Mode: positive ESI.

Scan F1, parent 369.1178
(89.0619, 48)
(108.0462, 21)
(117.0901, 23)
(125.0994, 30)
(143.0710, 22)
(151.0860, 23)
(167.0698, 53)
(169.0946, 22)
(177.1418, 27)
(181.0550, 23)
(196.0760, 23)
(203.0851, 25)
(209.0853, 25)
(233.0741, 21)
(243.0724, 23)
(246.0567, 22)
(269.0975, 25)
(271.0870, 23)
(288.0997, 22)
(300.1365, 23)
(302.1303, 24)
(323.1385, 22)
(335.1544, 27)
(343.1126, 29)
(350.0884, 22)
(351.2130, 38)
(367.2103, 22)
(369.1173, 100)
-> Ion formula probably C15H22NaO9+. Another ion of the same compound would help confirm this. Some main peaks are unassigned, so the spectrum may be mixed. Eluted at 127 s.

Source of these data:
Organism: Homo sapiens
Acquired on: maXis
Preparation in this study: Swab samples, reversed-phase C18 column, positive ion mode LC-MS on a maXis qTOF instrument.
Material: skin swab, navel
Method: C18 column, positive mode, maXis
Title: Surferbiome Morocco
